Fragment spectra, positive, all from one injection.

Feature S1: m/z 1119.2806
> 167.0336/100 C8H7O4+
> 287.0544/89 C15H11O6+
> 181.0492/58 C9H9O4+
> 449.1072/15 C21H21O11+
> 185.0441/14 C8H9O5+
> 311.0756/11 C14H15O8+
> 329.0884/8
> 343.1018/7 C15H19O9+
Identity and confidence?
Tentative composition C50H55O29+. Another ion of the same compound would help confirm this. (p = 0.71). Eluted at 243 s.

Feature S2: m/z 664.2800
> 267.0858/100 C13H15O6+
> 305.1377/45 C17H21O5+
> 249.0752/16 C13H13O5+
> 251.0910/16 C13H15O5+
> 323.1488/6 C17H23O6+
> 467.1926/5
Which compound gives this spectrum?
Tentative composition C29H46NO16+. Another ion of the same compound would help confirm this. (p = 0.67). Eluted at 248 s.

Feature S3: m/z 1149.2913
> 181.0492/100 C9H9O4+
> 303.0494/51 C15H11O7+
> 343.1020/11 C15H19O9+
> 465.1019/11 C21H21O12+
> 199.0598/7 C9H11O5+
> 325.0919/7 C15H17O8+
Annotation?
Tentative composition C49H58NaO30+. Another ion of the same compound would help confirm this. (p = 0.85). Eluted at 241 s.

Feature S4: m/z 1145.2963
> 177.0543/100 C10H9O3+
> 303.0493/50 C15H11O7+
> 181.0492/27 C9H9O4+
> 145.0285/10 C9H5O2+
> 321.0976/6 C16H17O7+
> 117.0337/5 C8H5O+
> 465.1025/5 C21H21O12+
Best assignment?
Tentative composition C50H58NaO29+. Another ion of the same compound would help confirm this. (p = 0.73). Eluted at 253 s.

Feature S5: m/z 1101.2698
> 177.0544/100 C10H9O3+
> 287.0545/57 C15H11O6+
> 153.0181/12 C7H5O4+
> 449.1073/11 C21H21O11+
> 145.0282/9 C9H5O2+
> 339.1067/7 C16H19O8+
> 321.0959/7
Annotation?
Tentative composition C50H53O28+. This scan alone may not settle the call. (p = 0.74). Eluted at 242 s.

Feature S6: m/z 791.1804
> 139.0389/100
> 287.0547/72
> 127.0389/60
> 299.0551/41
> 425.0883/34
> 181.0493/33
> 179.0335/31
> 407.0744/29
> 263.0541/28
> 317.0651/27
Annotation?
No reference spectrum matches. No confident formula. Low-mass fragments fit 139.0389 C7H7O3+, 127.0389 C6H7O3+. Eluted at 254 s.

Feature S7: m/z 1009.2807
> 287.0544/100 C15H11O6+
> 153.0180/59 C7H5O4+
> 449.1071/19 C21H21O11+
> 297.0598/13 C13H13O8+
> 315.0701/13 C13H15O9+
> 171.0284/13 C7H7O5+
> 97.0289/4 C5H5O2+
Identity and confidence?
Tentative composition C45H53O26+. (p = 0.64). Eluted at 255 s.

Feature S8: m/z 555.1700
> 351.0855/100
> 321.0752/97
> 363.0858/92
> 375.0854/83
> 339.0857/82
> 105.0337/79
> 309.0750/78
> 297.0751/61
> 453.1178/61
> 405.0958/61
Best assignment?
Ion C25H31O14+, likely [M+H]+ of C25H30O14; structure open. Much of the strong signal is not assigned to this ion. Eluted at 244 s.

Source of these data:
Sample origin: Adromischus cristatus
Mass spectrometer: Orbitrap Fusion
Run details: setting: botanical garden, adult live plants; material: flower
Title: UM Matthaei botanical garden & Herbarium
Tags: Plant peptides
